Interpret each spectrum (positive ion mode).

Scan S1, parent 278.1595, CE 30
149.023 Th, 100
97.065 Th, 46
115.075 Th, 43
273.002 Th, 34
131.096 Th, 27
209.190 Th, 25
Ion formula probably C12H24NO6+. This ion alone may not settle the call. Estimated probability 0.66. RT 6.7 min.
Annotated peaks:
  97.065: C6H9O+
  115.075: C6H11O2+
  149.023: C8H5O3+

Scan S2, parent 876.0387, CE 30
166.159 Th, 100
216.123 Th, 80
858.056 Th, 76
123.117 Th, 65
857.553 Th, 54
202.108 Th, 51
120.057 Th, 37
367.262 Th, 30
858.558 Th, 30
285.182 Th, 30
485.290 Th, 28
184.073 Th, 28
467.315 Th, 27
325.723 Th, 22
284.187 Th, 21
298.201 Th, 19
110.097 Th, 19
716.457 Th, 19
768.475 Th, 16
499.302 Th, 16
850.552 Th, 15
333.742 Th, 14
Small ions: 166.159 C11H20N+, 123.117 C9H15+, 110.097 C7H12N+. The spectrum may be mixed. RT 6.7 min.

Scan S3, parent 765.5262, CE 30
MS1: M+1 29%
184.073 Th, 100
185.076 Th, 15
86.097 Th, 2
Composition C43H75NO8P+; not identified further. Likely class: Glycerophospholipids. What was isolated is the M+1 isotope of that ion. Estimated probability 0.96. RT 6.7 min.

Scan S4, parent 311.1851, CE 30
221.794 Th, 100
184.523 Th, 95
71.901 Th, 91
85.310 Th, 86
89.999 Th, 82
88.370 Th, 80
Ion formula probably C17H27O5+. This ion alone may not settle the call. Much of the strong signal is not assigned to this ion. The spectrum may be mixed. RT 6.7 min.

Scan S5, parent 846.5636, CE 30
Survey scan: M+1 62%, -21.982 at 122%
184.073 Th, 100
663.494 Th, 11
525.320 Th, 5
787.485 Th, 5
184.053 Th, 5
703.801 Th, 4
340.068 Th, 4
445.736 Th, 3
Likely the lipid PC 40:8;O (C48H80NO9P, [M+H]+). This scan alone may not settle the call. Estimated probability 0.80. RT 6.7 min.
Annotated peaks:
  184.073: C5H15NO4P+
  525.320: C32H45O6+
  663.494: C36H72O8P+

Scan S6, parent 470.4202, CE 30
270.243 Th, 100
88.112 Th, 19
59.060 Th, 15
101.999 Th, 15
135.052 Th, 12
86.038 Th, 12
Ion formula probably C28H56NO4+. Estimated probability 0.81. The spectrum may be mixed. RT 6.8 min.
Annotated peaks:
  88.112: C5H14N+
  270.243: C16H32NO2+

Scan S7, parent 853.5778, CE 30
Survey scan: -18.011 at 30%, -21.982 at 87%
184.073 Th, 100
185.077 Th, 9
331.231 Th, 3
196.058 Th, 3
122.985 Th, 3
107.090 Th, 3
Composition C47H83NO10P+; not identified further. What was isolated is the M+1 isotope of that ion. Estimated probability 0.93. RT 6.8 min.

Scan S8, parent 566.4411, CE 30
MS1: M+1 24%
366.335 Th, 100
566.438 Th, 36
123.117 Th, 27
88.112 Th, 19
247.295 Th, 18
Ion formula probably C33H60NO6+. Estimated probability 0.66. RT 6.8 min.
Annotated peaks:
  88.112: C5H14N+
  123.117: C9H15+
  366.335: C23H44NO2+
  566.438: C33H60NO6+ (precursor)

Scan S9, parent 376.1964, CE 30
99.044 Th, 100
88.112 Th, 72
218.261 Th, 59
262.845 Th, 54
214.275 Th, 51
Ion formula probably C17H30NO8+. This scan alone may not settle the call. Estimated probability 0.83. The spectrum may be mixed. RT 6.8 min.
Annotated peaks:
  88.112: C5H14N+
  99.044: C5H7O2+

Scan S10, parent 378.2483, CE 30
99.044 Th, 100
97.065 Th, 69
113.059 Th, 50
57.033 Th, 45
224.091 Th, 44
Composition C18H36NO7+; not identified further. This scan alone may not settle the call. Estimated probability 0.94. The spectrum may be mixed. RT 6.8 min.
Annotated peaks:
  57.033: C3H5O+
  97.065: C6H9O+
  99.044: C5H7O2+
  113.059: C6H9O2+

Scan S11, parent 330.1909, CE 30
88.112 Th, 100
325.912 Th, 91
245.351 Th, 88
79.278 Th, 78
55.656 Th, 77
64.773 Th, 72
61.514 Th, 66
Ion formula probably C16H28NO6+. This scan alone may not settle the call. Much of the strong signal is not assigned to this ion. The spectrum may be mixed. RT 6.8 min.

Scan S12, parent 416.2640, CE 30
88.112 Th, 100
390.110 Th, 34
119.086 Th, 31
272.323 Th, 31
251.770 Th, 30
Ion formula probably C21H38NO7+. Estimated probability 0.54. The spectrum may be mixed. RT 6.8 min.
Annotated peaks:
  88.112: C5H14N+
  119.086: C9H11+

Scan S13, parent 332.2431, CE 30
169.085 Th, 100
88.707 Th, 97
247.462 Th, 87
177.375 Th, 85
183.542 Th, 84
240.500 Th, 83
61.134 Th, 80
Ion formula probably C17H34NO5+. This scan alone may not settle the call. Much of the strong signal is not assigned to this ion. The spectrum may be mixed. RT 6.8 min.

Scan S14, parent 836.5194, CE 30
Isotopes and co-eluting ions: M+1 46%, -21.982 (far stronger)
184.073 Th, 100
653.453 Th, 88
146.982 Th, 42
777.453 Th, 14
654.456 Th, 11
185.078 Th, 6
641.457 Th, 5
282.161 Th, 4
Likely the lipid PC 36:4;O (C44H80NO9P, [M+K]+). This ion alone may not settle the call. Estimated probability 0.73. RT 6.8 min.

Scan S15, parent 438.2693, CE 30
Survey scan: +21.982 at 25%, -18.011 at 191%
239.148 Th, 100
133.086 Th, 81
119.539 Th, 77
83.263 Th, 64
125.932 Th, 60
Ion formula probably C20H40NO9+. This ion alone may not settle the call. Much of the strong signal is not assigned to this ion. RT 6.8 min.

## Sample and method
MS platform: Thermo Orbitrap ID-X Tribrid
Run type: pooled QC
Method: positive mode lipidomics, C18
Run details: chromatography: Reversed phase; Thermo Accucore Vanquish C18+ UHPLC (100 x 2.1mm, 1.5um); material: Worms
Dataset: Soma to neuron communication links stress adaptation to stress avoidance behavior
